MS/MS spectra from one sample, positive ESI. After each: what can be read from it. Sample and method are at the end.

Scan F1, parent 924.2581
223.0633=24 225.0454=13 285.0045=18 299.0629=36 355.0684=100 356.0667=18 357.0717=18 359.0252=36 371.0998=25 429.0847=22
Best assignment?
Likely siloxane background ion. Confidence 0.95. Retention 15.1 min.

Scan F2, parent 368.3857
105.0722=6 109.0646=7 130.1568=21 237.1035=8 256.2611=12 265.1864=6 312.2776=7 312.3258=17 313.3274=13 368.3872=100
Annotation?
Tentative composition C24H50NO+. A better scan would help confirm this. Retention 13.9 min.

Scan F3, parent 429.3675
149.0955=9[C10H13O+] 163.1116=7[C11H15O+] 164.0814=14 165.0903=100[C10H13O2+] 166.0944=9 175.1109=6[C12H15O+] 177.0898=18[C11H13O2+] 191.1075=13 205.1224=20[C13H17O2+] 429.3730=5[C29H49O2+ (precursor)]
Annotation?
C29H49O2+; most likely C29H48O2 as [M+H]+. No structure assigned. Likely class: Prenol lipids. Confidence 0.74. Retention 14.6 min.
Possible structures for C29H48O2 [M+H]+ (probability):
  C=C(C)CCCC(C)CCCC(C)CCCC1(C)CCc2c(C)c(O)c(C)c(C)c2O1, p=0.30
  C=C(C)C(CCC(C)CCCC(C)C)CCC1(C)CCc2c(C)c(O)c(C)c(C)c2O1, p=0.03
  not listed, p=0.67

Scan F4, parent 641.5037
106.0485=10 145.0593=50[C5H9N2O3+] 163.0724=12 237.2207=100[C16H29O+] 238.2241=15 266.2459=43[C17H32NO+] 294.2436=41 312.2500=14 381.2744=20[C21H37N2O4+] 399.2852=17[C21H39N2O5+]
Which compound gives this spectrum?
C36H69N2O7+; most likely C36H68N2O7 as [M+H]+. No structure assigned. A better scan would help confirm this. Confidence 0.91. Retention 13.7 min.
Possible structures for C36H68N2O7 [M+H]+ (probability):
  CC(C)CCCCCCCCCCCC(=O)OC(CCCCCCCCCCC(C)C)CC(=O)NCC(=O)NC(CO)C(=O)O, p=0.08
  Topostin D (D640), CCCCCCCCCCCCCC(CC(=O)NCC(=O)NC(CO)C(=O)O)OC(=O)CCCCCCCCCCCC(C)C, p=0.08
  NAGlySer 15:0/16:0, CCCCCCCCCCCCCCC(=O)OC(CCCCCCCC)CCCCCCC(=O)NCC(=O)NC(CO)C(=O)O, p=0.04
  not listed, p=0.80

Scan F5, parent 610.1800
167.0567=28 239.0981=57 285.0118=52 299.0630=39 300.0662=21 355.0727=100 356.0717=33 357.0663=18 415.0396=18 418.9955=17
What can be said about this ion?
No formula scored well. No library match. Retention 15.3 min.

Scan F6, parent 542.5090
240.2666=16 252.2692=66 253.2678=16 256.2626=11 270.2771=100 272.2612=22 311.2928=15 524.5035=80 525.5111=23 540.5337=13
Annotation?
The ion is C33H68NO4+. Retention 14.2 min.

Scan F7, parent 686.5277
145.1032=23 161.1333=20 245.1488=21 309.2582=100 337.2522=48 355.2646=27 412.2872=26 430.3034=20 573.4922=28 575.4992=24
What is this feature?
Tentative composition C42H72NO6+. Retention 13.9 min.

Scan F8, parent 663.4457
383.1403=9[C22H24O4P+] 439.2023=42[C26H32O4P+] 440.2085=10 495.2640=100[C30H40O4P+] 496.2685=37 551.3260=54[C34H48O4P+] 552.3303=20 607.3918=23 608.3967=10 663.4498=9[C42H64O4P+ (precursor)]
What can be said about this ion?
[M+H]+ of C42H63O4P, probably Tris(2,4-di-tert-butylphenyl)phosphate, CC(C)(C)c1ccc(OP(=O)(Oc2ccc(C(C)(C)C)cc2C(C)(C)C)Oc2ccc(C(C)(C)C)cc2C(C)(C)C)c(C(C)(C)C)c1. Confidence 0.84. Retention 15.7 min.
Possible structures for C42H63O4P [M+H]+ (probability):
  Tris(2,4-di-tert-butylphenyl)phosphate, CC(C)(C)c1ccc(OP(=O)(Oc2ccc(C(C)(C)C)cc2C(C)(C)C)Oc2ccc(C(C)(C)C)cc2C(C)(C)C)c(C(C)(C)C)c1, p=0.84
  not listed, p=0.16

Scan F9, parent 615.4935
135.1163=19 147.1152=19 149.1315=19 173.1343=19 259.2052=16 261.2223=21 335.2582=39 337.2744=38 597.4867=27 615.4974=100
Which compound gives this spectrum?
Tentative composition C39H67O5+. Retention 13.4 min.

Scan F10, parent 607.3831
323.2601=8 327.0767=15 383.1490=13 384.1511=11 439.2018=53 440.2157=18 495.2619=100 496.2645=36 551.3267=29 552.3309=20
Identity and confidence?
Tentative composition C38H56O4P+. A better scan would help confirm this. Retention 14.6 min.

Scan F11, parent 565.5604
281.2954=15 282.2340=4 282.2784=100[C18H36NO+] 283.2834=26 299.3054=12[C18H39N2O+] 309.3232=13 310.3105=96[C20H40NO+] 311.3122=25 327.3356=18[C20H43N2O+] 328.3387=3
What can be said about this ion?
[M+H]+ of C36H72N2O2; a weak lead is N-[2-(hexadecanoylamino)ethyl]octadecanamide, CCCCCCCCCCCCCCCCCC(=O)NCCNC(=O)CCCCCCCCCCCCCCC or something close to it. Confidence 0.52. Retention 14.1 min.
Possible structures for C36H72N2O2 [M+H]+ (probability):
  N-[2-(hexadecanoylamino)ethyl]octadecanamide, CCCCCCCCCCCCCCCCCC(=O)NCCNC(=O)CCCCCCCCCCCCCCC, p=0.43
  not listed, p=0.57

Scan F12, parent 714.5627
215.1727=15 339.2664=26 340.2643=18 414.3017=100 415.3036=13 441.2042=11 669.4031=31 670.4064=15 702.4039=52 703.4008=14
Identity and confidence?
Tentative composition C44H76NO6+. This spectrum alone may not be enough to confirm it. Much of the strong signal is not assigned to this ion. Retention 13.8 min.

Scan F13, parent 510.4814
196.2078=13 208.2059=100[C14H26N+] 209.2063=15 226.2131=21 236.2368=38[C16H30N+] 237.2383=10 252.2716=11 256.2662=11 264.2671=19[C18H34N+] 283.2608=20
What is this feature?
A weak lead: Cer 32:1;O2, C32H63NO3, [M+H]+. A better scan would help confirm this. Confidence 0.61. Retention 14.1 min.

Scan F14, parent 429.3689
137.0965=8[C9H13O+] 149.0953=22[C10H13O+] 163.1089=23 165.0901=100[C10H13O2+] 166.0936=8 177.0911=27[C11H13O2+] 191.1052=29[C12H15O2+] 205.1227=23 219.1379=9[C14H19O2+] 429.3669=7[C29H49O2+ (precursor)]
Identity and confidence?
C29H49O2+; most likely C29H48O2 as [M+H]+. No structure assigned. Confidence 0.71. Retention 13.6 min.
Possible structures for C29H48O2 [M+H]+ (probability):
  C=C(C)CCCC(C)CCCC(C)CCCC1(C)CCc2c(C)c(O)c(C)c(C)c2O1, p=0.30
  C=C(C)C(CCC(C)CCCC(C)C)CCC1(C)CCc2c(C)c(O)c(C)c(C)c2O1, p=0.03
  not listed, p=0.67

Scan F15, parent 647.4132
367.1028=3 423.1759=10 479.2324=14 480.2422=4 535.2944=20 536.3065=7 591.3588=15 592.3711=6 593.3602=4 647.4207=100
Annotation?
No formula scored well. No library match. Retention 13.6 min.

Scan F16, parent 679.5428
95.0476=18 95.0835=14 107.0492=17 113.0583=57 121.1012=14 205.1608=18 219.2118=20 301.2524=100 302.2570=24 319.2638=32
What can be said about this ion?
By mass alone: 121.1012 C9H13+, 107.0492 C7H7O+. No formula scored well. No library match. Retention 13.8 min.

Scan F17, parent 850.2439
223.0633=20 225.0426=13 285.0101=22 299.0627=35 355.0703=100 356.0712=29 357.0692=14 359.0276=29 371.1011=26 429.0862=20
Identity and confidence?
Likely siloxane background ion. Confidence 0.95. Retention 14.3 min.

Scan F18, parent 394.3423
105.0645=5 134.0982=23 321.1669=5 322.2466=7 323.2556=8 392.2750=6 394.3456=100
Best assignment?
The ion is C28H44N+. A better scan would help confirm this. Retention 13.4 min.

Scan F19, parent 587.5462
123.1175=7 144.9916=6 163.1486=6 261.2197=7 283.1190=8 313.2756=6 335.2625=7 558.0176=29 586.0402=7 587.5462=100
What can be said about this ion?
The ion is C36H72N2NaO2+. This ion alone may not settle the call. Retention 14.1 min.

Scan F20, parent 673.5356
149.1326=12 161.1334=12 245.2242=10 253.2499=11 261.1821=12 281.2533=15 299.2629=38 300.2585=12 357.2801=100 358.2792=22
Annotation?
No formula scored well. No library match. Retention 13.4 min.

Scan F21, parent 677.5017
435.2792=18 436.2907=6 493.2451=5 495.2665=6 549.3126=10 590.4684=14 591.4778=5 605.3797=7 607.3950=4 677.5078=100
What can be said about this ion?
The ion is C37H70N2NaO7+. A better scan would help confirm this. Retention 14.1 min.

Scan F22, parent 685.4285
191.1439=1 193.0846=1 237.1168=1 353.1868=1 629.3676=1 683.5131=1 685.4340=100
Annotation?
Tentative composition C42H63NaO4P+. This ion alone may not settle the call. Retention 15.6 min.

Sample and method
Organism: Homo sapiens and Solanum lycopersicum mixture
Instrument: maXis
Study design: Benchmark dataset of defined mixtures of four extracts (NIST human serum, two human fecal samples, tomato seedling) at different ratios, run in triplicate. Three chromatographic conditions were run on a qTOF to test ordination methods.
Preparation in this study: Extraction in 70/30 MeOH/water, Oasis HLB SPE, resuspension with amitriptyline internal standard. UHPLC on Kinetex C18 or C18 polar columns, Maxis II qTOF, positive mode, triplicate injections.
Serum percent: 20
Material: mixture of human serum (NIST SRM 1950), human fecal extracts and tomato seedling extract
Extract: 70/30 methanol/water, SPE Oasis HLB
Data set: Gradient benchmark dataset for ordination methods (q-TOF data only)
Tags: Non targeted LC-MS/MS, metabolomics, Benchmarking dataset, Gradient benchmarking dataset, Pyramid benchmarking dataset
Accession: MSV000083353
